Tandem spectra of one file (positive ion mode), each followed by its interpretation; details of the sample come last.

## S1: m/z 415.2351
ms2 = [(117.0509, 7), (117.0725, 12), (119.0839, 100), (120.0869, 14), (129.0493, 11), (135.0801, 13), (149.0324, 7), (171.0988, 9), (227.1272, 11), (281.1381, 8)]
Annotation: Ion formula probably C23H27N8+. It comes off at 5.2 min.

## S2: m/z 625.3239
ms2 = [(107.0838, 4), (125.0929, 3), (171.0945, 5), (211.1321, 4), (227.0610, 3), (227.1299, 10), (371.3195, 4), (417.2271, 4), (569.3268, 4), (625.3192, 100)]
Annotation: Composition C30H50NaO12+; not identified further. This ion alone may not settle the call. It comes off at 5.2 min.

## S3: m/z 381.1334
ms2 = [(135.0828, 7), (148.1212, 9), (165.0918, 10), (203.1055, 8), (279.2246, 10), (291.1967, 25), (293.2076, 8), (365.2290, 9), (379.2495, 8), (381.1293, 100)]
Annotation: Ion formula probably C20H22NaO6+. This ion alone may not settle the call. It comes off at 5.4 min.

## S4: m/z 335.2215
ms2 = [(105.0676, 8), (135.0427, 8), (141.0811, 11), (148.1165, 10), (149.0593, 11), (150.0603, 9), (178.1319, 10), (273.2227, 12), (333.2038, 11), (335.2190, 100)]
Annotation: Ion formula probably C20H31O4+. A better scan would help confirm this. It comes off at 5.2 min.

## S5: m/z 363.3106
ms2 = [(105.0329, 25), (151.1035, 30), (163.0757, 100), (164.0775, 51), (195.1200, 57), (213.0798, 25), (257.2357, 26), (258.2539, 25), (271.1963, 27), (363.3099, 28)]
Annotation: Ion formula probably C20H43O5+. A better scan would help confirm this. It comes off at 6.3 min.

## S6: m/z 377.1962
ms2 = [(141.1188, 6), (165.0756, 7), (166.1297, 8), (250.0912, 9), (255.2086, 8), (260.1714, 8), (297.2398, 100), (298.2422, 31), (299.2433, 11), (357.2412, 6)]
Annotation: Likely formula C16H34O6S ([M+Na]+, ion C16H34NaO6S+). A better scan would help confirm this. It comes off at 6.2 min.
Structure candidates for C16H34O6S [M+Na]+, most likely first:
  0.42 2-(2-dodecoxyethoxy)ethyl hydrogen sulfate, CCCCCCCCCCCCOCCOCCOS(=O)(=O)O
  0.58 none of these

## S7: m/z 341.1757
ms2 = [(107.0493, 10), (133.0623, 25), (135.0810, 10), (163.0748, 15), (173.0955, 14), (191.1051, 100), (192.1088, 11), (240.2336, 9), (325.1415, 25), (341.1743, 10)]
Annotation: Tentatively Bisphenol A diglycidyl ether, CC(C)(c1ccc(OCC2CO2)cc1)c1ccc(OCC2CO2)cc1 or a related isomer (C21H24O4, [M+H]+). A better scan would help confirm this. It comes off at 5.6 min.
Structure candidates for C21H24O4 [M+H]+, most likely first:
  0.29 Bisphenol A diglycidyl ether, CC(C)(c1ccc(OCC2CO2)cc1)c1ccc(OCC2CO2)cc1
  0.03 CC(C)(c1ccc(OCC2CO2)cc1)c1ccc(OC2CCO2)cc1
  0.68 none of these

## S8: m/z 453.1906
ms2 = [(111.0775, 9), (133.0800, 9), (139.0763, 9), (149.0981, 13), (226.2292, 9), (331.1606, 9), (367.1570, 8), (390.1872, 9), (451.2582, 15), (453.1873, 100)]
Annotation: Ion formula probably C24H30NaO7+. This ion alone may not settle the call. It comes off at 6.0 min.

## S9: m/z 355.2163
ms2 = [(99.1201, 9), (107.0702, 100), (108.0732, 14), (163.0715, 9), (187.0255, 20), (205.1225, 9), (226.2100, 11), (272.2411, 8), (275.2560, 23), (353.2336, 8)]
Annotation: [M+H]+ of C16H34O6S; probably 2-(2-dodecoxyethoxy)ethyl hydrogen sulfate, CCCCCCCCCCCCOCCOCCOS(=O)(=O)O or a near isomer. Likely class: Organic sulfuric acids and derivatives. A better scan would help confirm this. It comes off at 6.2 min.
Structure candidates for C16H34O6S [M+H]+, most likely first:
  0.71 2-(2-dodecoxyethoxy)ethyl hydrogen sulfate, CCCCCCCCCCCCOCCOCCOS(=O)(=O)O
  0.29 none of these

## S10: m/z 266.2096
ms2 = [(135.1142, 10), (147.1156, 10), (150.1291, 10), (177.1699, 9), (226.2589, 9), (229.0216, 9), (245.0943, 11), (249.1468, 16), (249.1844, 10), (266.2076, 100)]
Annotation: Composition C14H29NNaO2+; not identified further. This ion alone may not settle the call. It comes off at 5.3 min.

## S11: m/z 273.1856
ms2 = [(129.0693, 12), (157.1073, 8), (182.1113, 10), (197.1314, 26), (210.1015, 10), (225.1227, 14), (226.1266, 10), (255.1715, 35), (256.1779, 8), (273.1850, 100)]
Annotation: Fragments: 255.1715 C18H23O+, 197.1314 C15H17+. Tentatively Galaxolidone, CC1COC(=O)c2cc3c(cc21)C(C)(C)C(C)C3(C)C (C18H24O2, [M+H]+). It comes off at 6.2 min.

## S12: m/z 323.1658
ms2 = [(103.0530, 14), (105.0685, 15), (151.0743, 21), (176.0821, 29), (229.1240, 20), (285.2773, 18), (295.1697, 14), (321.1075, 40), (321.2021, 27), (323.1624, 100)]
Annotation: Ion formula probably C21H23O3+. A better scan would help confirm this. It comes off at 5.2 min.

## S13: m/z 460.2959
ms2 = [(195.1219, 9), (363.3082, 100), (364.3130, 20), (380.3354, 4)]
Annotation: Peaks explained: 363.3082 C20H43O5+, 195.1219 C8H19O5+. Tentatively CCCCCCCCCCCCOCCOCCOCCOCCOS(=O)(=O)O or a related isomer (C20H42O8S, [M+NH4]+). It comes off at 6.3 min.
Structure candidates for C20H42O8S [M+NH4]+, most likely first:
  0.60 CCCCCCCCCCCCOCCOCCOCCOCCOS(=O)(=O)O
  0.40 none of these

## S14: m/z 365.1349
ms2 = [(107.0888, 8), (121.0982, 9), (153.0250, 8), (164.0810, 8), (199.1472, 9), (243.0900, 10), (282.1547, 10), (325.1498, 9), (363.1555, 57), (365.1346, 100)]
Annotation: Ion formula probably C20H22NaO5+. This ion alone may not settle the call. It comes off at 5.6 min.

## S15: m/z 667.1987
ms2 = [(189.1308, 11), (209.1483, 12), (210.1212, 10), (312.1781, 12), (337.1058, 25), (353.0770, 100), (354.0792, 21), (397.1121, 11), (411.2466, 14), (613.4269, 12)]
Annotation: Ion formula probably C32H36NaO14+. It comes off at 5.4 min.

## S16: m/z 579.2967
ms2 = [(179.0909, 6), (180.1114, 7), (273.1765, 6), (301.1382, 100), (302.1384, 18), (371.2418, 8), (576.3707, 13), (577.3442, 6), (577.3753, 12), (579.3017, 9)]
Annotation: Ion formula probably C32H44NaO8+. A better scan would help confirm this. It comes off at 6.3 min.
Structure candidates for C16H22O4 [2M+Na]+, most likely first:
  0.30 Dibutyl phthalate, CCCCOC(=O)c1ccccc1C(=O)OCCCC
  0.10 Diisobutyl phthalate, CC(C)COC(=O)c1ccccc1C(=O)OCC(C)C
  0.60 none of these

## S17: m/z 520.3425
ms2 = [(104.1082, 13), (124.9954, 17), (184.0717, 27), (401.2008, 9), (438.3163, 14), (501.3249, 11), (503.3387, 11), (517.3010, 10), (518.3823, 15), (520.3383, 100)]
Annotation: Ion formula probably C26H51NO7P+. A better scan would help confirm this. It comes off at 5.7 min.

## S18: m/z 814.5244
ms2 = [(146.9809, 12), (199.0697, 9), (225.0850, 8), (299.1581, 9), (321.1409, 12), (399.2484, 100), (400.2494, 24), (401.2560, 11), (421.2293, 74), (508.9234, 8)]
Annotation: Tentatively Tri(butoxyethyl)phosphate, CCCCOCCOP(=O)(OCCOCCCC)OCCOCCCC (C18H39O7P, [2M+NH4]+). This ion alone may not settle the call. It comes off at 6.1 min.

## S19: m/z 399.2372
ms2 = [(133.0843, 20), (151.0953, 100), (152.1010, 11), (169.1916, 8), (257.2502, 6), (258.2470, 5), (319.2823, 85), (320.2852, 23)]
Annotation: Tentatively 2-[2-(2-dodecoxyethoxy)ethoxy]ethyl hydrogen sulfate, CCCCCCCCCCCCOCCOCCOCCOS(=O)(=O)O or a related isomer (C18H38O7S, [M+H]+). It comes off at 6.2 min.
Structure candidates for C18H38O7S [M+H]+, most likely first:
  0.53 2-[2-(2-dodecoxyethoxy)ethoxy]ethyl hydrogen sulfate, CCCCCCCCCCCCOCCOCCOCCOS(=O)(=O)O
  0.47 none of these

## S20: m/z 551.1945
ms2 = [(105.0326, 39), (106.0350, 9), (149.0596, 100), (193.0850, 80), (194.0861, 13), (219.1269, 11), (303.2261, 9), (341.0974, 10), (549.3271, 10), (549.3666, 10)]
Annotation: Likely formula C30H30O10 ([M+H]+, ion C30H31O10+). Likely class: Benzene and substituted derivatives. A better scan would help confirm this. It comes off at 6.0 min.
Structure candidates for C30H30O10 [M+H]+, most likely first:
  0.18 O=C(OCCOCCOC(=O)c1ccccc1C(=O)OCCOCCOC(=O)c1ccccc1)c1ccccc1 (in silico)
  0.82 none of these

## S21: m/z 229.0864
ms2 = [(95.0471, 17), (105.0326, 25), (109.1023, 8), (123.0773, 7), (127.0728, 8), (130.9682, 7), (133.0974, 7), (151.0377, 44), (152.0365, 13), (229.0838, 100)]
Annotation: Likely formula C14H12O3 ([M+H]+, ion C14H13O3+). It comes off at 5.4 min.

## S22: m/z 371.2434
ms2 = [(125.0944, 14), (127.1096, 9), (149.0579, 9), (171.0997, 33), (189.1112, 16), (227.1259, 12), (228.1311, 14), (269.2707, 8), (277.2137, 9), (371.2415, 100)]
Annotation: Ion formula probably C20H35O6+. A better scan would help confirm this. It comes off at 5.5 min.

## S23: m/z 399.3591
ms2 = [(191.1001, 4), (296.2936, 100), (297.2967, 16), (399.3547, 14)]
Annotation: [M+H]+ of C23H46N2O3; probably pendecamaine, CCCCCCCCCCCCCCCC(=O)NCCC[N+](C)(C)CC(=O)[O-] or a near isomer. It comes off at 5.7 min.
Structure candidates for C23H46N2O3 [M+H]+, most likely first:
  0.78 pendecamaine, CCCCCCCCCCCCCCCC(=O)NCCC[N+](C)(C)CC(=O)[O-]
  0.22 none of these

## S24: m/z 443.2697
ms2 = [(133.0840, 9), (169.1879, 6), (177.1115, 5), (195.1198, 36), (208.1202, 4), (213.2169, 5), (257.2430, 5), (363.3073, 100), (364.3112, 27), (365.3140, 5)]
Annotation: Fragment formulas: 363.3073 C20H43O5+, 133.0840 C6H13O3+. Tentatively CCCCCCCCCCCCOCCOCCOCCOCCOS(=O)(=O)O or a related isomer (C20H42O8S, [M+H]+). It comes off at 6.3 min.
Structure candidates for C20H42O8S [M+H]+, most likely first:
  0.56 CCCCCCCCCCCCOCCOCCOCCOCCOS(=O)(=O)O
  0.44 none of these

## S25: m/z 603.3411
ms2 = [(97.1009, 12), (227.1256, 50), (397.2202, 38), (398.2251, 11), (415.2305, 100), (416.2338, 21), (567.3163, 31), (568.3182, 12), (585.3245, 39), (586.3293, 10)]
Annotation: Fragments: 585.3245 C30H49O11+, 415.2305 C21H35O8+, 227.1256 C12H19O4+. Ion formula probably C30H51O12+. It comes off at 5.2 min.

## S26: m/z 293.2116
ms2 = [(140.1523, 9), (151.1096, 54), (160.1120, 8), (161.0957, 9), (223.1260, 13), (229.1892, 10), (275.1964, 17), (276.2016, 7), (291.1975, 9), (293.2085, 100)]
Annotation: Fragment formulas: 275.1964 C18H27O2+, 161.0957 C11H13O+, 151.1096 C10H15O+. Ion formula probably C18H29O3+. It comes off at 5.6 min.

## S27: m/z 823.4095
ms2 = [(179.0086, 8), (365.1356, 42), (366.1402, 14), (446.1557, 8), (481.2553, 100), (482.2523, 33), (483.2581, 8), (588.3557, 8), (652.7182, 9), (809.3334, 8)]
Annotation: Tentatively (AA-BD)2 cylic, O=C1CCCCC(=O)OCCCCOC(=O)CCCCC(=O)OCCCCO1 or a related isomer (C20H32O8, [2M+Na]+). This ion alone may not settle the call. It comes off at 6.1 min.

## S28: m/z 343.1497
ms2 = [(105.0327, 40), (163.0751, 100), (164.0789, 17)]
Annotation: [M+H]+ of C20H22O5; probably Di(propylene glycol) dibenzoate, CC(COCC(C)OC(=O)c1ccccc1)OC(=O)c1ccccc1 or a near isomer. It comes off at 5.9 min.
Structure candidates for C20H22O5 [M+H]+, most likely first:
  0.30 Di(propylene glycol) dibenzoate, CC(COCC(C)OC(=O)c1ccccc1)OC(=O)c1ccccc1
  0.11 2-(2-benzoyloxypropoxy)propyl benzoate, CC(COC(=O)c1ccccc1)OCC(C)OC(=O)c1ccccc1
  0.10 3-(3-benzoyloxypropoxy)propyl benzoate, O=C(OCCCOCCCOC(=O)c1ccccc1)c1ccccc1
  0.09 2-(1-benzoyloxypropan-2-yloxy)propyl benzoate, CC(COC(=O)c1ccccc1)OC(C)COC(=O)c1ccccc1
  0.40 none of these

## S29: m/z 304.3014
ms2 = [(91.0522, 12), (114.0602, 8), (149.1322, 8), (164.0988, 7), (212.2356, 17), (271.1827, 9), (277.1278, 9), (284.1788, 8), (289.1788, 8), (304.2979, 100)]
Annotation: Assigned ions: 212.2356 C14H30N+, 149.1322 C11H17+, 91.0522 C7H7+. Ion formula probably C21H38N+. It comes off at 5.6 min.

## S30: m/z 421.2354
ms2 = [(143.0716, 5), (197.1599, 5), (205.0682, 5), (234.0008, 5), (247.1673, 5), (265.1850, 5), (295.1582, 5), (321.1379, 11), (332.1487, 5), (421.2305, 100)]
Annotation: Ion formula probably C18H39NaO7P+. A better scan would help confirm this. It comes off at 6.1 min.

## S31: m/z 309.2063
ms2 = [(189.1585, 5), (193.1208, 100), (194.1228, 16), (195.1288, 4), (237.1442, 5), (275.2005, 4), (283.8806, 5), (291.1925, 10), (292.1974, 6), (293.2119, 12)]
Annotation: Main product ions: 291.1925 C18H27O3+, 193.1208 C12H17O2+. A weak lead: FA 18:4;O2, C18H28O4, [M+H]+. It comes off at 5.7 min.

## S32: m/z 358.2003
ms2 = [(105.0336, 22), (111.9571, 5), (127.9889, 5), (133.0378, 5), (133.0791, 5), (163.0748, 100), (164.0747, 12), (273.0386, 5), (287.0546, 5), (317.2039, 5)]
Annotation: Ion formula probably C21H28NO4+. A better scan would help confirm this. It comes off at 6.2 min.

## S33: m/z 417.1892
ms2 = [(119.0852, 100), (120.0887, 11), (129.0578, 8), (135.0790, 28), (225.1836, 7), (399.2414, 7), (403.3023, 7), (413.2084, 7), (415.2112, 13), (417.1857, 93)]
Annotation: Ion formula probably C21H30NaO7+. A better scan would help confirm this. It comes off at 5.3 min.

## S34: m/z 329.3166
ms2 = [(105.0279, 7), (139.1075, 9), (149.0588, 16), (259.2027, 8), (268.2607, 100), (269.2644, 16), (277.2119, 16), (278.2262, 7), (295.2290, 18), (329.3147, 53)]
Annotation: Ion formula probably C19H41N2O2+. It comes off at 5.2 min.
Structure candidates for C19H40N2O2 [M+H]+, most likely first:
  0.38 N,N-dimethyl-3-(tetradecanoylamino)propan-1-amine oxide, CCCCCCCCCCCCCC(=O)NCCC[N+](C)(C)[O-]
  0.03 6-(2-hydroxyethylamino)-N-undecylhexanamide, CCCCCCCCCCCNC(=O)CCCCCNCCO
  0.59 none of these

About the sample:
Organism or sample type: Homo sapiens
MS platform: maXis
Preparation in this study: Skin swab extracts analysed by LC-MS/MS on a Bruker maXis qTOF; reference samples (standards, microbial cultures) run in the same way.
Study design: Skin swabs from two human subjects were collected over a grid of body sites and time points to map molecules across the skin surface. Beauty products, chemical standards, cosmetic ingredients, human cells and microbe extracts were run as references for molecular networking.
Material: skin swab
Title: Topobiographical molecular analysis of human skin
